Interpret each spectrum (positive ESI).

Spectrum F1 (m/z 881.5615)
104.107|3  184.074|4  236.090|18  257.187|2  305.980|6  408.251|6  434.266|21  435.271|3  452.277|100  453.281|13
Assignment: Tentatively Antibiotic PF 1052, CCC(C)C1C(=O)C(=C(O)C2C3C(C)CC(C)CC3C=CC2C2(C)OC2C)C(=O)N1C or a related isomer (C26H39NO4, [2M+Na]+). This ion alone may not settle the call. Estimated probability 0.54. Elutes at 496 s.
Peak formulas, by exact mass: 236.090 C10H15NNaO4+; 408.251 C24H35NNaO3+; 434.266 C26H37NNaO3+; 452.277 C26H39NNaO4+

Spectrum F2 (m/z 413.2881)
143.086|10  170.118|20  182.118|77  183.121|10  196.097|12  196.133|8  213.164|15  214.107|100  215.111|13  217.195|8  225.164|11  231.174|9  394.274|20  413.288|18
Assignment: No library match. No confident formula. Low-mass fragments fit 170.118 C9H16NO2+, 143.086 C11H11+. Elutes at 496 s.

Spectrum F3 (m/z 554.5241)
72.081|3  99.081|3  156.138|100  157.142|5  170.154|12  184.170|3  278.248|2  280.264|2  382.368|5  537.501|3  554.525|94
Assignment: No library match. Candidate ion formulas, none certain: C33H68N3O3+ 0.83. Top candidate: [M+H]+ of C33H67N3O3. If C33H68N3O3+: main product ions: 382.368 C24H48NO2+, 170.154 C10H20NO+, 156.138 C9H18NO+. Elutes at 499 s.

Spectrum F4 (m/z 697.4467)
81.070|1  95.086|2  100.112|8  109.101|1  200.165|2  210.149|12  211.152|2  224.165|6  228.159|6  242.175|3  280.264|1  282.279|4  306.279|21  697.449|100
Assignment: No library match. No confident formula. Low-mass fragments fit 109.101 C8H13+, 100.112 C6H14N+, 95.086 C7H11+, 81.070 C6H9+. Elutes at 502 s.

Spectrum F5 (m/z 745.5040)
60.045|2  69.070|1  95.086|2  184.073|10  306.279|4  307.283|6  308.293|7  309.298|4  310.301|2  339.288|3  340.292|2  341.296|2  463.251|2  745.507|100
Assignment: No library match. No confident formula. Low-mass fragments fit 95.086 C7H11+, 69.070 C5H9+, 60.045 C2H6NO+. Elutes at 504 s.

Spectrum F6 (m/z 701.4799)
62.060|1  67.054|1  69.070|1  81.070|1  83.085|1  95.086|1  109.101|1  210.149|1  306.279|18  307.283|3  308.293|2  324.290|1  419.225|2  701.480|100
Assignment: Ion formula C36H70NaO11+; adduct and structure open. This ion alone may not settle the call. Elutes at 507 s.

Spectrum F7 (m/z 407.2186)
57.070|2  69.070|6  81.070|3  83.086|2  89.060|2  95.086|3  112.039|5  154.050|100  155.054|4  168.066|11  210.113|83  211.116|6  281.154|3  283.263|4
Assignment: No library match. No confident formula. Low-mass fragments fit 168.066 C8H10NO3+, 154.050 C7H8NO3+, 69.070 C5H9+. Elutes at 508 s.

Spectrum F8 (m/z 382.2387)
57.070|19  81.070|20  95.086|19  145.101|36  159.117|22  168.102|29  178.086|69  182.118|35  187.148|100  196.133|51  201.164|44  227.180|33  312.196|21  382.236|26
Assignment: Ion formula C24H32NO3+; adduct and structure open. This scan alone may not settle the call. Estimated probability 0.91. Elutes at 509 s.
Peak formulas, by exact mass: 57.070 C4H9+; 81.070 C6H9+; 95.086 C7H11+; 145.101 C11H13+; 159.117 C12H15+; 168.102 C9H14NO2+; 178.086 C10H12NO2+; 182.118 C10H16NO2+; 187.148 C14H19+ (loss of C10H13NO3); 196.133 C11H18NO2+ (loss of C13H14O); 201.164 C15H21+ (loss of C9H11NO3); 227.180 C17H23+ (loss of C7H9NO3); 312.196 C20H26NO2+ (loss of C4H6O); 382.236 C24H32NO3+ (precursor)

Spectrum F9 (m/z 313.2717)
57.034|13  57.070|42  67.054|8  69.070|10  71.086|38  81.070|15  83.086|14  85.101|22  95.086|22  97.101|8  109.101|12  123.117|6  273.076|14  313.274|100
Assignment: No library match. No confident formula. Low-mass fragments fit 109.101 C8H13+, 97.101 C7H13+, 95.086 C7H11+, 85.101 C6H13+, 83.086 C6H11+, 81.070 C6H9+, 71.086 C5H11+, 69.070 C5H9+, 67.054 C5H7+, 57.070 C4H9+, 57.034 C3H5O+. Elutes at 510 s.

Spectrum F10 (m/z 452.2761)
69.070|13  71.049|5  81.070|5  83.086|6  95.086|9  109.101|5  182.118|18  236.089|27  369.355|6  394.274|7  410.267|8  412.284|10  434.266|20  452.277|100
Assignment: [M+Na]+ of C26H39NO4; best candidate, uncertain: CCC(C)c1c(O)c(C(=O)C2C3C(C)CC(C)CC3C=CC2C2(C)OC2C)c(O)n1C. This ion alone may not settle the call. Estimated probability 0.50. Elutes at 512 s.
Peak formulas, by exact mass: 69.070 C5H9+; 71.049 C4H7O+; 81.070 C6H9+; 83.086 C6H11+; 95.086 C7H11+; 109.101 C8H13+; 182.118 C10H16NO2+; 236.089 C10H15NNaO4+; 394.274 C26H36NO2+ (loss of H3NaO2); 410.267 C24H37NNaO3+ (loss of C2H2O); 434.266 C26H37NNaO3+ (loss of H2O); 452.277 C26H39NNaO4+ (precursor)

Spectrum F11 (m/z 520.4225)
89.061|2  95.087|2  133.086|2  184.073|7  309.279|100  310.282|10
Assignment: Likely formula C28H54O7 ([M+NH4]+, ion C28H58NO7+). Much of the strong signal is not assigned to this ion. Elutes at 513 s.

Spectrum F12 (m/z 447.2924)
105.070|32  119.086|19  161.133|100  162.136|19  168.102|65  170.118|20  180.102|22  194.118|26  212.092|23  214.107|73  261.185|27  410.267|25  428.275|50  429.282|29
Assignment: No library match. No confident formula. Precursor loses H2O to 429.282. Low-mass fragments fit 170.118 C9H16NO2+, 161.133 C12H17+, 119.086 C9H11+, 105.070 C8H9+. Elutes at 515 s.

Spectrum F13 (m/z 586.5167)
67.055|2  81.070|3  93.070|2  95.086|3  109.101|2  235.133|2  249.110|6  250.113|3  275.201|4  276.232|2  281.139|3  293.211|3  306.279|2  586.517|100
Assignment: Likely formula C36H69NO3 ([M+Na]+, ion C36H69NNaO3+). Class: Fatty Acyls. This ion alone may not settle the call. Estimated probability 0.89. Elutes at 516 s.
Peak formulas, by exact mass: 67.055 C5H7+; 81.070 C6H9+; 93.070 C7H9+; 95.086 C7H11+; 109.101 C8H13+; 275.201 C18H27O2+; 276.232 C18H30NO+; 293.211 C18H29O3+; 306.279 C20H36NO+; 586.517 C36H69NNaO3+ (precursor)

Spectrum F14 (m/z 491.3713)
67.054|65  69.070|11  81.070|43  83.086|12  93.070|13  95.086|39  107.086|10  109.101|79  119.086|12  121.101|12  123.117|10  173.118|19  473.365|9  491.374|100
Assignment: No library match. No confident formula. Low-mass fragments fit 173.118 C9H17O3+, 123.117 C9H15+, 119.086 C9H11+, 109.101 C8H13+, 107.086 C8H11+, 95.086 C7H11+, 93.070 C7H9+, 83.086 C6H11+, 81.070 C6H9+, 69.070 C5H9+, 67.054 C5H7+. Elutes at 519 s.

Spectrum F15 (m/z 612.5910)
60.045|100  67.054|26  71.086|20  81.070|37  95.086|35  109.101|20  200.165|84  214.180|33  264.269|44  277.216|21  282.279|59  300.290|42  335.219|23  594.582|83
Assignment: Tentatively the lipid Cer 38:0;O3 (C38H77NO4, [M+H]+). Estimated probability 0.65. Elutes at 520 s.
Peak formulas, by exact mass: 60.045 C2H6NO+; 67.054 C5H7+; 71.086 C5H11+; 81.070 C6H9+; 95.086 C7H11+; 109.101 C8H13+; 200.165 C11H22NO2+; 214.180 C12H24NO2+; 264.269 C18H34N+; 277.216 C18H29O2+; 282.279 C18H36NO+; 300.290 C18H38NO2+; 594.582 C38H76NO3+ (loss of H2O)

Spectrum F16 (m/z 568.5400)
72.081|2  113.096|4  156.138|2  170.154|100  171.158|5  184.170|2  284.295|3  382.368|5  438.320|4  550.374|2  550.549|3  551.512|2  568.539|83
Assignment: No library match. Candidate ion formulas, none certain: C34H70N3O3+ 0.32. Low-mass fragments fit 170.154 C10H20NO+. Elutes at 521 s.

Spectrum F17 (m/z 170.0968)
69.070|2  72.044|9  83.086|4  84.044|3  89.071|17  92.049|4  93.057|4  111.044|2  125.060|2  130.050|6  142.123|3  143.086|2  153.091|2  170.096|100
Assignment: Ion formula C12H12N+; adduct and structure open. Elutes at 522 s.

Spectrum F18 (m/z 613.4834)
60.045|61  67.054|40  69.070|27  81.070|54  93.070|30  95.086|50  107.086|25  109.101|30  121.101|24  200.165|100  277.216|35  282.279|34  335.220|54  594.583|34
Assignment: Ion formula C39H65O5+; adduct and structure open. Estimated probability 0.95. Elutes at 528 s.
Peak formulas, by exact mass: 67.054 C5H7+; 69.070 C5H9+; 81.070 C6H9+; 93.070 C7H9+; 95.086 C7H11+; 107.086 C8H11+; 109.101 C8H13+; 277.216 C18H29O2+

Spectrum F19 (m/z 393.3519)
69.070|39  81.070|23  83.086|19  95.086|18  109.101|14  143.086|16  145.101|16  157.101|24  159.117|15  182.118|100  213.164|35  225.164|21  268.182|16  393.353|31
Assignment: Ion formula probably C29H45+. Estimated probability 0.77. Elutes at 530 s.
Peak formulas, by exact mass: 69.070 C5H9+; 81.070 C6H9+; 83.086 C6H11+; 95.086 C7H11+; 109.101 C8H13+; 143.086 C11H11+; 145.101 C11H13+; 157.101 C12H13+; 159.117 C12H15+; 213.164 C16H21+ (loss of C13H24); 225.164 C17H21+ (loss of C12H24); 393.353 C29H45+ (precursor)

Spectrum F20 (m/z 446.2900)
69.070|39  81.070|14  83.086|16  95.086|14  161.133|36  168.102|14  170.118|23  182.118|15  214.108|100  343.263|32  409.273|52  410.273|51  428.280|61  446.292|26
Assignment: Likely formula C26H39NO5 ([M+H]+, ion C26H40NO5+). Estimated probability 0.83. Elutes at 534 s.
Peak formulas, by exact mass: 69.070 C5H9+; 81.070 C6H9+; 83.086 C6H11+; 95.086 C7H11+; 161.133 C12H17+; 168.102 C9H14NO2+; 170.118 C9H16NO2+; 182.118 C10H16NO2+; 214.108 C10H16NO4+; 343.263 C23H35O2+ (loss of C3H5NO3); 428.280 C26H38NO4+ (loss of H2O); 446.292 C26H40NO5+ (precursor)

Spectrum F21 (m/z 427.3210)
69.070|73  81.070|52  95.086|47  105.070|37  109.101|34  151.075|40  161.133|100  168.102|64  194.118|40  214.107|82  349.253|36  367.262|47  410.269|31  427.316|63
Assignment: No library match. No confident formula. Low-mass fragments fit 161.133 C12H17+, 109.101 C8H13+, 105.070 C8H9+, 95.086 C7H11+, 81.070 C6H9+, 69.070 C5H9+. Elutes at 535 s.

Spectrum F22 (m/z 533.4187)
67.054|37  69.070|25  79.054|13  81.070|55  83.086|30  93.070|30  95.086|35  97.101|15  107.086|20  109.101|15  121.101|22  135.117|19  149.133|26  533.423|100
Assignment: Ion formula probably C33H57O5+. Elutes at 541 s.
Peak formulas, by exact mass: 67.054 C5H7+; 69.070 C5H9+; 79.054 C6H7+; 81.070 C6H9+; 83.086 C6H11+; 93.070 C7H9+; 95.086 C7H11+; 97.101 C7H13+; 107.086 C8H11+; 109.101 C8H13+; 135.117 C10H15+; 149.133 C11H17+; 533.423 C33H57O5+ (precursor)

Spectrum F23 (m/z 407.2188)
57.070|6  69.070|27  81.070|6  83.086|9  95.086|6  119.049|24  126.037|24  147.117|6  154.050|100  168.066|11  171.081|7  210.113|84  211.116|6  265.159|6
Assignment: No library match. No confident formula. Low-mass fragments fit 168.066 C8H10NO3+, 154.050 C7H8NO3+, 147.117 C11H15+, 95.086 C7H11+, 83.086 C6H11+, 81.070 C6H9+, 69.070 C5H9+, 57.070 C4H9+. Elutes at 543 s.

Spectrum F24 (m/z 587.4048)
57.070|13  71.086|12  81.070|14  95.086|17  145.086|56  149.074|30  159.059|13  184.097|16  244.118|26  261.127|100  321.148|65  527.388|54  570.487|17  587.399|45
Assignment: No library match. No confident formula. Low-mass fragments fit 145.086 C7H13O3+, 95.086 C7H11+, 81.070 C6H9+, 71.086 C5H11+, 57.070 C4H9+. Elutes at 544 s.

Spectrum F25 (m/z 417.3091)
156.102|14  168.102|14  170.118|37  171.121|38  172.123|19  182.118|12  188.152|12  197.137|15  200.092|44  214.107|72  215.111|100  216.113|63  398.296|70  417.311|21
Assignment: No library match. No confident formula. Low-mass fragments fit 170.118 C9H16NO2+, 156.102 C8H14NO2+. Elutes at 544 s.

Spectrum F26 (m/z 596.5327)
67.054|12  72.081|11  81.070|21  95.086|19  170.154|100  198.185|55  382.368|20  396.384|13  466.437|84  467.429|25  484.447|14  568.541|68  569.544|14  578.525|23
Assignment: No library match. No confident formula. Low-mass fragments fit 170.154 C10H20NO+, 95.086 C7H11+, 81.070 C6H9+, 72.081 C4H10N+, 67.054 C5H7+. Elutes at 545 s.

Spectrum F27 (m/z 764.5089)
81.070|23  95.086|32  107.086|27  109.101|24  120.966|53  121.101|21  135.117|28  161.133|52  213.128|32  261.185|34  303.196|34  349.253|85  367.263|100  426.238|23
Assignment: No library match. No confident formula. Low-mass fragments fit 161.133 C12H17+, 135.117 C10H15+, 109.101 C8H13+, 107.086 C8H11+, 95.086 C7H11+, 81.070 C6H9+. Elutes at 550 s.

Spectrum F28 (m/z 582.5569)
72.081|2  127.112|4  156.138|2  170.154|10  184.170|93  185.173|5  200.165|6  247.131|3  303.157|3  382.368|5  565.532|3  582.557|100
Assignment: Ion formula probably C35H72N3O3+. This scan alone may not settle the call. Estimated probability 0.72. Elutes at 550 s.
Peak formulas, by exact mass: 127.112 C8H15O+; 170.154 C10H20NO+; 184.170 C11H22NO+; 200.165 C11H22NO2+; 382.368 C24H48NO2+; 582.557 C35H72N3O3+ (precursor)

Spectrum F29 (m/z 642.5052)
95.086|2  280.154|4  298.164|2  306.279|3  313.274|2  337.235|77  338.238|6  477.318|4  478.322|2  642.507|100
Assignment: Ion formula probably C38H69NNaO5+. This ion alone may not settle the call. Estimated probability 0.81. Elutes at 554 s.
Peak formulas, by exact mass: 280.154 C15H22NO4+; 306.279 C20H36NO+; 337.235 C18H34NaO4+; 642.507 C38H69NNaO5+ (precursor)

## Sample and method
Species: Alternaria
MS platform: Q Exactive
Run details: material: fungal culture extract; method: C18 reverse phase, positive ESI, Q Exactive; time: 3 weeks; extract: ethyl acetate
Data set: Chemical and Genetic Fungal Diversity
Tags: LCMS, ALTERNARIA
